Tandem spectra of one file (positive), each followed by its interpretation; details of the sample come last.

add_spectrum(spectrumId="S1", parentMz=314.2169, precursorCharge="1+", peak_list={89.0597: (586, "C4H9O2+"), 103.0754: (999, "C5H11O2+ from *CCOCCOC"), 133.0861: (535, "C6H13O3+"), 147.1015: (252, "C7H15O3+ from *CCOCCOCCOC"), 177.1116: 89, 209.1348: 46, 232.9283: 88, 250.9394: 66, 295.3391: 46, 297.1900: (419, "C13H29O7+ (NH3 lost)"), 298.1953: 98})
[M+NH4]+ of C13H28O7, probably hexaethylene glycol monomethyl ether, COCCOCCOCCOCCOCCOCCO. Likely class: Organooxygen compounds. Estimated probability 0.80. tR 220 s.
Ranked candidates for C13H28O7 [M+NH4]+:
- hexaethylene glycol monomethyl ether, COCCOCCOCCOCCOCCOCCO (0.80)
- other (0.20)

add_spectrum(spectrumId="S2", parentMz=328.1968, precursorCharge="1+", peak_list={89.0598: (392, "C4H9O2+ from *CCOCCO"), 103.0751: (88, "C5H11O2+"), 117.0547: (999, "C5H9O3+"), 118.0577: 43, 133.0860: (186, "C6H13O3+ from *CCOCCOCCO"), 161.0812: (50, "C7H13O4+"), 177.1123: (51, "C8H17O4+ from *CCOCCOCCOCCO"), 263.9049: 52, 311.1692: (233, "C13H27O8+ (NH3 lost)"), 312.1735: 46})
[M+NH4]+ of C13H26O8, probably COC(=O)COCCOCCOCCOCCOCCO. Estimated probability 0.71. tR 225 s.
Ranked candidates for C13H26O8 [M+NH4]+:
- COC(=O)COCCOCCOCCOCCOCCO (0.71)
- other (0.29)

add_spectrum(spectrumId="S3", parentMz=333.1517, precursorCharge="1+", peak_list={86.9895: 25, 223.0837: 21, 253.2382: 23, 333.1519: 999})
The ion is C13H26NaO8+. Another ion of the same compound would help confirm this. tR 226 s.

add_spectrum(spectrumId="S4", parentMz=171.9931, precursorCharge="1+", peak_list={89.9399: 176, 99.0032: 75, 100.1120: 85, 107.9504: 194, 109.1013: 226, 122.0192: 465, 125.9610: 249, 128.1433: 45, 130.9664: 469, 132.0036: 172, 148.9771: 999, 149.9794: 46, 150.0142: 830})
Reads as inorganic or metal-containing ion. Estimated probability 0.80. tR 228 s.

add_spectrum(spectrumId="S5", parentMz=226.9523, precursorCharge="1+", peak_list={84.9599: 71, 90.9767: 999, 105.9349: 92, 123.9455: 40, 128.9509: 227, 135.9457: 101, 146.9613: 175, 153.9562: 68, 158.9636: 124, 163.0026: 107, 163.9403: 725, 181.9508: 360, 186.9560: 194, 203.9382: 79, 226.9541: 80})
Reads as inorganic or metal-containing ion. Estimated probability 0.80. tR 234 s.

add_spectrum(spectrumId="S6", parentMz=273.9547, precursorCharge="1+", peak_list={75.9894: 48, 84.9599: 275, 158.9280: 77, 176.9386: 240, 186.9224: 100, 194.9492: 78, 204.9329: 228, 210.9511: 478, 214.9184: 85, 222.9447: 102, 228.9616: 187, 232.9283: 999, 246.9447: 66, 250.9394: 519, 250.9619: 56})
Reads as inorganic or metal-containing ion. Estimated probability 0.80. tR 235 s.

add_spectrum(spectrumId="S7", parentMz=358.2442, precursorCharge="1+", peak_list={89.0598: (739, "C4H9O2+"), 103.0755: (999, "C5H11O2+ from *CCOCCOC"), 104.0790: 46, 133.0861: (679, "C6H13O3+"), 134.0902: 55, 147.1016: (441, "C7H15O3+ from *CCOCCOCCOC"), 177.1124: (71, "C8H17O4+"), 221.9378: 48, 310.6725: 46, 341.2163: (378, "C15H33O8+ (NH3 lost)"), 342.2198: 72})
[M+NH4]+ of C15H32O8, probably COCCOCCOCCOCCOCCOCCOCCO. Estimated probability 0.76. tR 238 s.
Ranked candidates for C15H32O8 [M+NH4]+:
- COCCOCCOCCOCCOCCOCCOCCO (0.76)
- other (0.24)

add_spectrum(spectrumId="S8", parentMz=372.2225, precursorCharge="1+", peak_list={89.0599: (393, "C4H9O2+ from *CCOCCO"), 103.0754: (97, "C5H11O2+"), 117.0547: (999, "C5H9O3+"), 118.0580: 93, 133.0860: (322, "C6H13O3+ from *CCOCCOCCO"), 161.0811: (109, "C7H13O4+"), 177.1121: (73, "C8H17O4+ from *CCOCCOCCOCCO"), 355.1970: (111, "C15H31O9+ (NH3 lost)")})
[M+NH4]+ of C15H30O9, probably COC(=O)COCCOCCOCCOCCOCCOCCO. Likely class: Carboxylic acids and derivatives. Estimated probability 0.73. tR 245 s.
Ranked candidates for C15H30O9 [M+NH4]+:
- COC(=O)COCCOCCOCCOCCOCCOCCO (0.73)
- O=C(O)CCOCCOCCOCCOCCOCCOCCO (0.05)
- other (0.22)

add_spectrum(spectrumId="S9", parentMz=402.2712, precursorCharge="1+", peak_list={89.0598: (615, "C4H9O2+"), 90.9769: 52, 103.0754: (999, "C5H11O2+ from *CCOCCOC"), 104.0786: 62, 130.9992: 45, 133.0860: (515, "C6H13O3+"), 147.1015: (317, "C7H15O3+ from *CCOCCOCCOC"), 177.1124: (73, "C8H17O4+"), 224.0860: 43, 257.8129: 45, 385.2452: (76, "C17H37O9+ (NH3 lost)")})
[M+NH4]+ of C17H36O9, probably COCCOCCOCCOCCOCCOCCOCCOCCO. Estimated probability 0.76. tR 253 s.
Ranked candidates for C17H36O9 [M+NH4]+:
- COCCOCCOCCOCCOCCOCCOCCOCCO (0.76)
- other (0.24)

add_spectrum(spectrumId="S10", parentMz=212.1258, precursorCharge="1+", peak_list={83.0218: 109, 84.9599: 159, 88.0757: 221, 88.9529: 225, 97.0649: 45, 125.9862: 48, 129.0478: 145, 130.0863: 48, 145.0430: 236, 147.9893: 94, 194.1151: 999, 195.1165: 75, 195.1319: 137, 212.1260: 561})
Precursor loses H2O to 194.1151. Small ions: 88.0757 C4H10NO+. Tentative formulas, best first: C9H19NNaO3+ (score 0.10, explains 38%). tR 255 s.

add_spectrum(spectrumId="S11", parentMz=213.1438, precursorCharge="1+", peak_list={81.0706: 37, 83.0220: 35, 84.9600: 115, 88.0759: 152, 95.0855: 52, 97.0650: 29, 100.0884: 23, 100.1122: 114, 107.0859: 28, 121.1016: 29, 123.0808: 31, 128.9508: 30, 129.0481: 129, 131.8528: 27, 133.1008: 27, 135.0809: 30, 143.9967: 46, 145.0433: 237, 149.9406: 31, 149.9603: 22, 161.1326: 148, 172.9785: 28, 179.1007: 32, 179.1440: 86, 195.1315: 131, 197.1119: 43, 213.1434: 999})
Small ions: 121.1016 C9H13+, 107.0859 C8H11+, 100.1122 C6H14N+, 95.0855 C7H11+, 81.0706 C6H9+. tR 262 s.

add_spectrum(spectrumId="S12", parentMz=251.1853, precursorCharge="1+", peak_list={85.0648: (80, "C5H9O+"), 104.1071: 109, 117.0910: (999, "C6H13O2+"), 120.9127: 42, 123.9855: 51, 131.1067: (66, "C7H15O2+"), 135.1014: (59, "C6H15O3+"), 138.1360: 45, 149.9517: 44, 158.9275: 57, 163.0384: 100, 175.1328: (179, "C9H19O3+ (C3H8O2 lost)"), 207.1591: (68, "C10H23O4+ (C2H4O lost)"), 210.9505: 81, 227.9547: 65, 232.9289: 80, 247.0482: 59, 251.1854: (96, "precursor")})
C12H27O5+; most likely C12H26O5 as [M+H]+. No structure assigned. Estimated probability 0.72. tR 265 s.
Ranked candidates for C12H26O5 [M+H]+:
- Tetrapropylene glycol, CC(O)COC(C)COC(C)COC(C)CO (0.15)
- CC(O)COC(C)COCC(C)OCC(C)O (0.08)
- 3,6,9,12,15-Pentaoxaheptadecane, CCOCCOCCOCCOCCOCC (0.05)
- other (0.72)

add_spectrum(spectrumId="S13", parentMz=592.3909, precursorCharge="1+", peak_list={87.0441: (127, "C4H7O2+"), 89.0599: (999, "C4H9O2+"), 133.0860: (792, "C6H13O3+"), 134.0895: 46, 177.1122: (157, "C8H17O4+"), 547.3312: (53, "C24H51O13+ (C2H7N lost)")})
C26H58NO13+; most likely C26H54O13 as [M+NH4]+. No structure assigned. Estimated probability 0.76. tR 265 s.
Ranked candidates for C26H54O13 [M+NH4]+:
- CCOCCOCCOCCOCCOCCOCCOCCOCCOCCOCCOCCOCCO (0.43)
- OCCOCCOCCOCCOCCOCCCCOCCOCCOCCOCCOCCOCCO (0.05)
- other (0.52)

add_spectrum(spectrumId="S14", parentMz=547.3323, precursorCharge="1+", peak_list={87.0442: (117, "C4H7O2+"), 89.0598: (999, "C4H9O2+ from *CCOCCO"), 133.0860: (489, "C6H13O3+ from *CCOCCOCCO"), 177.1119: (86, "C8H17O4+ from *CCOCCOCCOCCO")})
[M+H]+ of C24H50O13, probably dodecaethylene glycol, OCCOCCOCCOCCOCCOCCOCCOCCOCCOCCOCCOCCO. Estimated probability 0.84. tR 265 s.
Ranked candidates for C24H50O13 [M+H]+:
- dodecaethylene glycol, OCCOCCOCCOCCOCCOCCOCCOCCOCCOCCOCCOCCO (0.84)
- other (0.16)

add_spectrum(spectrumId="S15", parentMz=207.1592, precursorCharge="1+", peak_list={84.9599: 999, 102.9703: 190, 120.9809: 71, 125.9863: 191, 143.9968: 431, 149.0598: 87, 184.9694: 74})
Tentative composition C10H23O4+. A better scan would help confirm this. Much of the strong signal is not assigned to this ion. tR 269 s.

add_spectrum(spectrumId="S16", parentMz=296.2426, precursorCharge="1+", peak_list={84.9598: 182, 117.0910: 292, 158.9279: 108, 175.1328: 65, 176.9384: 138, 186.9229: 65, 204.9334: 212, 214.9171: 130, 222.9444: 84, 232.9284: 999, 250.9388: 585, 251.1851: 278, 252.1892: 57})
Tentative composition C14H34NO5+. A better scan would help confirm this. Much of the strong signal is not assigned to this ion. tR 270 s.

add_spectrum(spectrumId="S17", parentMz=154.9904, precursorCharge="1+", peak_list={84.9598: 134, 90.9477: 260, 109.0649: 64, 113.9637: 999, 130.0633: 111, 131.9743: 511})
Probably not a sample metabolite as such: iron adduct ion, FeC4H7N2O+. Estimated probability 0.92. tR 270 s.

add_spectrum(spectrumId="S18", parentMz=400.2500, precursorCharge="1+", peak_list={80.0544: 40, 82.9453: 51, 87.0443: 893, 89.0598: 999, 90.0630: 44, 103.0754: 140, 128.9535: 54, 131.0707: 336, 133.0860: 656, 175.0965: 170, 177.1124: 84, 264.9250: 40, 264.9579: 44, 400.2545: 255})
Small ions: 131.0707 C6H11O3+, 89.0598 C4H9O2+, 87.0443 C4H7O2+. tR 271 s.

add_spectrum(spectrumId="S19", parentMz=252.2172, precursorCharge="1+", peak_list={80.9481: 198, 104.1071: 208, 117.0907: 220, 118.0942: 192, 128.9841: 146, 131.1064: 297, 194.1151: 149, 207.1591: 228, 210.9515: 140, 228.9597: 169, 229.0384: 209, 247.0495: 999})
The ion is C12H30NO4+. A better scan would help confirm this. tR 272 s.

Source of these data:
Acquired on: Q Exactive
Run type: blank
Method: positive mode
Project: Marine DOM Hawaii K-Bay Survey
